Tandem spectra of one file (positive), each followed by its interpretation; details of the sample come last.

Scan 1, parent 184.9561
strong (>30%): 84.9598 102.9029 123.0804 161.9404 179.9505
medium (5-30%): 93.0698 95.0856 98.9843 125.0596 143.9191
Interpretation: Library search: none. Formula: undetermined. Observed at 40 s.

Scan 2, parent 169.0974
strong (>30%): 169.0972 [C8H13N2O2+ precursor]
medium (5-30%): 81.0701 [C6H9+ (loss of C2H4N2O2)] 109.0648 [C7H9O+ (loss of CH4N2O)] 109.0760 [C6H9N2+ (loss of C2H4O2)] 110.0839 123.0804 124.0063
weak (<5%): 111.0441 [C6H7O2+ (loss of C2H6N2)] 128.0193 137.0709 [C7H9N2O+ (loss of CH4O)]
Interpretation: C8H13N2O2+; most likely C8H12N2O2 as [M+H]+. No structure assigned. Observed at 44 s.

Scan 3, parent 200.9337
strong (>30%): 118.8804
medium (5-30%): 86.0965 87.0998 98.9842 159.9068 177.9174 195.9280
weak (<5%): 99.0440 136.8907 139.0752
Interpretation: Reads as inorganic or metal-containing ion. Observed at 45 s.

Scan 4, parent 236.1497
strong (>30%): 236.1493 [C10H22NO5+ precursor]
medium (5-30%): 100.1120 [C6H14N+] 126.0549 [C6H8NO2+] 138.0549 [C7H8NO2+ (loss of C3H14O3)] 144.0656 144.1018 [C7H14NO2+ (loss of C3H8O3)] 168.0655 186.0764
weak (<5%): 84.0446 [C4H6NO+] 204.0865
Interpretation: Tentative composition C10H22NO5+. The call may need more than this one scan. Observed at 45 s.
Structure candidates for C10H21NO5 [M]+, most likely first: C[N+](C)(C)C(CCOCC(O)CO)C(=O)[O-], p=30%; something else, p=70%

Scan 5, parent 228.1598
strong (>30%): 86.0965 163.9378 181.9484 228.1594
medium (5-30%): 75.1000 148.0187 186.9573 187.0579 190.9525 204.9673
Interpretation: The ion is C12H22NO3+. This scan alone may not settle the call. Observed at 47 s.

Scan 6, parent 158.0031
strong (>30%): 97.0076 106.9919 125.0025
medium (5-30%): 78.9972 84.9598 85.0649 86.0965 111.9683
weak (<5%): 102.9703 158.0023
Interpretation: Likely calcium adduct ion: CaC6H4N3+. Observed at 52 s.

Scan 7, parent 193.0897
strong (>30%): 131.0703 [C6H11O3+ (loss of C2H6S)]
medium (5-30%): 99.0441 [C5H7O2+ (loss of C3H10OS)] 103.0390 [C4H7O3+ (loss of C4H10S)] 113.0597 [C6H9O2+ (loss of C2H8OS)] 129.0183 139.0027 193.0877 [C8H17O3S+ precursor]
weak (<5%): 135.0473 157.0134 174.9525
Interpretation: C8H17O3S+; most likely C8H17O3S as [M]+. No structure assigned. Observed at 54 s.
Structure candidates for C8H17O3S [M]+, most likely first: COC(=O)CC(O)CC[S+](C)C (in silico), p=14%; something else, p=86%

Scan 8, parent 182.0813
strong (>30%): 123.0441 [C7H7O2+ (loss of C2H5NO)] 124.0838 136.0757 [C8H10NO+ tyrosine immonium] 165.0546 [C9H9O3+ (loss of NH3)]
medium (5-30%): 82.0653 [C5H8N+] 119.0492 [C8H7O+ (loss of CH5NO2)] 123.0804 147.0440 [C9H7O2+ (loss of H2O + NH3)] 164.1070 182.0821 [C9H12NO3+ precursor]
Interpretation: Likely Tyrosine, NC(Cc1ccc(O)cc1)C(=O)O (C9H11NO3, [M+H]+). Observed at 60 s.
Structure candidates for C9H11NO3 [M+H]+, most likely first: Tyrosine, NC(Cc1ccc(O)cc1)C(=O)O, p=77%; o-Tyrosine, NC(Cc1ccccc1O)C(=O)O, p=3%; something else, p=20%

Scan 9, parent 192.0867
strong (>30%): 101.0597 [C5H9O2+ (loss of C2H5NO3)] 111.0804 129.0545 [C6H9O3+ (loss of CH5NO2)] 139.0753 157.0496 [C7H9O4+ (loss of H2O + NH3)] 157.0859 175.0601 [C7H11O5+ (loss of NH3)]
medium (5-30%): 97.0284 [C5H5O2+ (loss of C2H9NO3)] 97.0648 [C6H9O+ (loss of CH5NO4)] 115.0754 [C6H11O2+ (loss of CH3NO3)]
Interpretation: C7H14NO5+; most likely C7H10O5 as [M+NH4]+. No structure assigned. Observed at 73 s.

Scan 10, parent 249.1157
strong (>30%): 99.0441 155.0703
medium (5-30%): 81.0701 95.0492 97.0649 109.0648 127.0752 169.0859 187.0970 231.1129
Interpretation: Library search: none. Candidate ion formulas, none certain: C11H21O4S+ 0.70. The first would be C11H20O4S as [M+H]+. Assuming C11H21O4S+: fragments: 187.0970 C9H15O4+, 169.0859 C9H13O3+, 155.0703 C8H11O3+, 127.0752 C7H11O2+, 109.0648 C7H9O+, 99.0441 C5H7O2+, 97.0649 C6H9O+, 95.0492 C6H7O+, 81.0701 C6H9+. Observed at 113 s.

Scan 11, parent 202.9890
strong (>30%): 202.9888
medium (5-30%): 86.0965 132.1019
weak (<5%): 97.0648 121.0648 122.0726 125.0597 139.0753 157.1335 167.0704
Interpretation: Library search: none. Formula: undetermined. Observed at 124 s.

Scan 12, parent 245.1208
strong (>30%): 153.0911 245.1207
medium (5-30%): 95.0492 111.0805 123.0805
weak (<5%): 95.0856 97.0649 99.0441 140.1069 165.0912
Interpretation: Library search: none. Formula: undetermined. Low-mass fragments fit 111.0805 C7H11O+, 99.0441 C5H7O2+, 97.0649 C6H9O+, 95.0856 C7H11+, 95.0492 C6H7O+. Observed at 126 s.

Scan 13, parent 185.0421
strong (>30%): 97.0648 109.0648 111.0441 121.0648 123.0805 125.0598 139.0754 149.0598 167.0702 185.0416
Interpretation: Tentative composition C6H10NaO5+. The call may need more than this one scan. Much of the strong signal is not assigned to this ion. Observed at 127 s.

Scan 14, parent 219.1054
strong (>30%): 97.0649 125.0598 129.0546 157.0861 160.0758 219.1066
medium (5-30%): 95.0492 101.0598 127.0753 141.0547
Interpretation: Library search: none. Candidate ion formulas, none certain: C10H19O3S+ 0.60. Assuming C10H19O3S+: main product ions: 157.0861 C8H13O3+, 141.0547 C7H9O3+, 129.0546 C6H9O3+, 127.0753 C7H11O2+, 125.0598 C7H9O2+, 101.0598 C5H9O2+, 97.0649 C6H9O+, 95.0492 C6H7O+. Observed at 128 s.

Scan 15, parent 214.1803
strong (>30%): 86.0966 [C5H12N+]
medium (5-30%): 214.1797 [C12H24NO2+ precursor]
weak (<5%): 119.0856 133.1013 136.1121 141.0007 154.1227 182.1170 196.0244 196.1327
Interpretation: C12H24NO2+; most likely C12H23NO2 as [M+H]+. No structure assigned. Observed at 139 s.

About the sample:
Source given for the study: environmental samples
Mass spectrometer: Q Exactive
Preparation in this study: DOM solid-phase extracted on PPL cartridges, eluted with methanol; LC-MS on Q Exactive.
Sample: extract: PPL solid-phase extraction, methanol; setting: water depth 2 m; material: seawater dissolved organic matter (PPL extract)
Data set: DOM - Patagonia Fjord
